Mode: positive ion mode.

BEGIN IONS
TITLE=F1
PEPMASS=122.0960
105.069 999 C8H9+
122.096 241 precursor
106.073 153
END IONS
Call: Tentative composition C8H12N+. A better scan would help confirm this. Retention 247 s.

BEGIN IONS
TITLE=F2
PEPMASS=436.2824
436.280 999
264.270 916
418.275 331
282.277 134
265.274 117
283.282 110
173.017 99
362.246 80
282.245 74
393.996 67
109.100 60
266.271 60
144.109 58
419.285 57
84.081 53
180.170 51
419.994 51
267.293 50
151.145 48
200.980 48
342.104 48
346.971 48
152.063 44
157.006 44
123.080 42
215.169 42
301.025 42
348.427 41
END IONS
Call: Tentative composition C21H43NO6P+. Retention 264 s.

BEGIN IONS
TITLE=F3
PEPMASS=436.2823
436.282 999 precursor
264.268 675 C18H34N+
282.279 340 C18H36NO+
418.273 219 C21H41NO5P+
362.247 107 C18H37NO4P+
265.273 103
155.011 84 C3H8O5P+
173.020 51 C3H10O6P+
142.025 40 C2H9NO4P+
198.054 39
283.285 39
419.275 37
98.985 27 H4O4P+
END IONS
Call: A weak lead: LPE O-16:2, C21H42NO6P, [M+H]+. Retention 266 s.

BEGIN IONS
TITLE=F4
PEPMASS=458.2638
415.222 999 C19H37NaO6P+
285.244 472 C20H31N+•
458.265 453 precursor
416.222 214
286.244 108
154.943 93
176.993 54
397.208 53 C19H35NaO5P+
431.177 52
136.931 50
145.994 49
417.232 49
155.011 46
118.924 45
287.105 44
END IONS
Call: Tentative composition C21H42NNaO6P+. Retention 266 s.

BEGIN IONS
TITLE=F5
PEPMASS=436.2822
436.284 999 precursor
264.268 498 C18H34N+
282.276 369 C18H36NO+
265.274 121
81.070 104 C6H9+
155.009 97 C3H8O5P+
173.023 95
362.246 84 C18H37NO4P+
95.083 73
418.274 73
109.097 60
110.105 60
419.263 51
146.949 48
272.162 48 C10H27NO5P+
198.052 47 C5H13NO5P+
282.314 46 C19H40N+
228.939 41
86.093 40
187.029 40
130.062 38
370.932 37
221.227 36 C16H29+
325.045 36
404.664 36
102.084 34
194.192 34
326.985 34
END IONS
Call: Ion C21H43NO6P+, likely [M+H]+ of C21H42NO6P; structure open. Retention 268 s.
Chance of each structure for C21H44NO7P [M+H-H2O]+: 0.07 CCCCCCCCCCCCCCCC(=O)C(CN)OP(=O)(O)OCC(O)CO; 0.05 GPNAE 16:0, CCCCCCCCCCCCCCCC(=O)NCCOP(=O)(O)OCC(O)CO; 0.88 none of these

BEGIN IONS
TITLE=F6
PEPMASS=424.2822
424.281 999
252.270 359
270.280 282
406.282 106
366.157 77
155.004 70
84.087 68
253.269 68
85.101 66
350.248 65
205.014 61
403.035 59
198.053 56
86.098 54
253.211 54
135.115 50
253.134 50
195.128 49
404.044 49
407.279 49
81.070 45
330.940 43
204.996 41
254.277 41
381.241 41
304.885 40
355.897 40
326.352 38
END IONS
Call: Tentative composition C20H43NO6P+. Retention 270 s.

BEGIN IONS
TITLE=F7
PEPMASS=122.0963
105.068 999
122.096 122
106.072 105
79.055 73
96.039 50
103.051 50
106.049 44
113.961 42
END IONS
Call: Ion formula C8H12N+; adduct and structure open. A better scan would help confirm this. Retention 270 s.

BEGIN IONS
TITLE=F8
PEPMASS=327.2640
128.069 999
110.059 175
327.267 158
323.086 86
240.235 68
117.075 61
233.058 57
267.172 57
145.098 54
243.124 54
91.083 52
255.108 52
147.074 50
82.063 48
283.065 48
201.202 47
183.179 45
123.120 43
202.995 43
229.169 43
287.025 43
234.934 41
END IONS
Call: Ion formula C18H35N2O3+; adduct and structure open. A better scan would help confirm this. Some main peaks are unassigned, so the spectrum may be mixed. Retention 278 s.

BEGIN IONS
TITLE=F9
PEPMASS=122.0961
105.070 999 C8H9+
122.096 238 precursor
79.052 109
106.071 85
107.020 43
115.949 41
END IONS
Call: Ion formula C8H12N+; adduct and structure open. A better scan would help confirm this. Retention 279 s.

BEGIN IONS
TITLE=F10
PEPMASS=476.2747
433.233 999 C19H39NaO7P+
476.280 328
415.221 189 C19H37NaO6P+
434.235 143
314.271 102
313.291 73
435.242 63
195.003 61 C3H9NaO6P+
164.011 55
449.199 52
467.211 49
136.928 42
END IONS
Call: A weak lead: LPE 16:0, C21H44NO7P, [M+Na]+. Retention 281 s.

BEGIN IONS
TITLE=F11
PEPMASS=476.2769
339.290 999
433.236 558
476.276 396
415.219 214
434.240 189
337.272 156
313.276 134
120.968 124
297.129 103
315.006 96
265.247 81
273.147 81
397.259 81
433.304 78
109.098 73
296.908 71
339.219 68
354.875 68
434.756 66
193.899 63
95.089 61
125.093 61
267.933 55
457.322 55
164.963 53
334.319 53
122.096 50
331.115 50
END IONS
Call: Tentative composition C21H44NNaO7P+. Retention 284 s.

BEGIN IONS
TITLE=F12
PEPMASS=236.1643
124.039 999 C6H6NO2+
236.166 509 precursor
125.036 165
119.096 134
96.041 126
188.997 119
80.048 96 C5H6N+
163.072 92
211.940 92
74.929 88
78.035 80 C5H4N+
112.989 80
179.104 80
183.916 80
172.052 61
END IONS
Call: Ion C14H22NO2+, likely [M+H]+ of C14H21NO2; structure open. A better scan would help confirm this. Retention 289 s.
Chance of each structure for C14H21NO2 [M+H]+: 0.10 octyl pyridine-4-carboxylate, CCCCCCCCOC(=O)c1ccncc1; 0.03 2-methyl-heptyl isonicotinate, CCCCCC(C)COC(=O)c1ccncc1; 0.87 none of these

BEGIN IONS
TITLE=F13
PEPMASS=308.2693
308.270 999 precursor
240.232 902 C15H30NO+
109.076 458 C6H9N2+
241.238 127
85.101 62 C6H13+
127.101 48
192.885 47
183.199 41
126.100 38
174.963 38
199.062 38
183.083 37
END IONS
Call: Tentative composition C18H34N3O+. A better scan would help confirm this. Retention 291 s.
Chance of each structure for C18H33N3O [M+H]+: 0.24 N-(3-imidazol-1-ylpropyl)dodecanamide, CCCCCCCCCCCC(=O)NCCCn1ccnc1; 0.76 none of these

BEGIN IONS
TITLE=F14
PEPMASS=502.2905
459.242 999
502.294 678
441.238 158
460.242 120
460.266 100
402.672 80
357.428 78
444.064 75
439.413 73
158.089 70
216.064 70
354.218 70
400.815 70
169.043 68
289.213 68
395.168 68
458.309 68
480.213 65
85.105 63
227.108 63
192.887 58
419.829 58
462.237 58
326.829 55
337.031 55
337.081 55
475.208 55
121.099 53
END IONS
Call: Precursor loses C3H6 to 460.242. Formula: undetermined. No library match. Retention 292 s.

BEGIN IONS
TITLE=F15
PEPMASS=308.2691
240.230 999 C15H30NO+
308.270 832 precursor
109.072 276
241.234 171
258.867 130
183.177 124
81.057 93
95.084 93 C7H11+
127.118 93
131.060 90 C8H7N2+
306.263 87
118.920 78
126.101 78
79.058 74
132.985 68
165.157 68
260.900 68
272.884 68
275.206 68
136.933 65
87.043 62
159.946 62
186.116 59
223.071 59
159.116 53 C12H15+
180.003 53
184.983 53
END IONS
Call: Ion C18H34N3O+, likely [M+H]+ of C18H33N3O; structure open. Retention 293 s.
Chance of each structure for C18H33N3O [M+H]+: 0.38 N-(3-imidazol-1-ylpropyl)dodecanamide, CCCCCCCCCCCC(=O)NCCCn1ccnc1; 0.62 none of these

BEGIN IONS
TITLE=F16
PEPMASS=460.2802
417.238 999 C19H39NaO6P+
460.280 496 precursor
418.246 105
176.991 90 C3H7NaO5P+
399.232 86
136.931 67
266.287 63
154.941 60
145.999 45 C4H5NO3P+
419.247 42
END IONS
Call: A weak lead: LPE O-16:1, C21H44NO6P, [M+Na]+. A better scan would help confirm this. Retention 294 s.

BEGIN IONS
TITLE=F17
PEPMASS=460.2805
417.237 999 C19H39NaO6P+
460.281 266 precursor
418.238 161
136.932 116
176.992 87 C3H7NaO5P+
433.200 78
154.941 51
399.235 48
118.919 44
190.965 40
END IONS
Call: A weak lead: LPE O-16:1, C21H44NO6P, [M+Na]+. A better scan would help confirm this. Retention 295 s.

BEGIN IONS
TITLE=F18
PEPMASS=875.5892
438.298 999
266.284 306 C18H36N+
439.301 233
284.293 117 C18H38NO+
420.284 78 C21H43NO5P+
267.288 68
END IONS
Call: A weak lead: LPE O-16:1, C21H44NO6P, [2M+H]+. This ion alone may not settle the call. Retention 295 s.

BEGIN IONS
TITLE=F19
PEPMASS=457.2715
417.239 999 C26H32F3O+
136.931 214
418.241 150
433.202 144
176.993 113
192.956 90
364.971 86
267.295 75
172.954 66
154.942 59
212.953 56
399.224 56
438.297 56
284.298 54
85.068 44
359.170 42
135.993 40
234.907 40
316.124 40
END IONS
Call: Tentative composition C29H36F3O+. Likely class: Fatty Acyls. Retention 295 s.

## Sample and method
Organism listed for the study: Homo sapiens
Instrument: maXis
Study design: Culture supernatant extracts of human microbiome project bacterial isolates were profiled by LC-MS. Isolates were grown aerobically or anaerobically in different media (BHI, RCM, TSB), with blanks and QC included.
Medium: tryptic soy broth
Setting: anaerobic
Method: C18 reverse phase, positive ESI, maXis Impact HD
Strain: Fusobacterium nucleatum CTI-06
Material: culture supernatant
Extract: SPE, 100% methanol elution
Data set: HMP cultures full set
Repository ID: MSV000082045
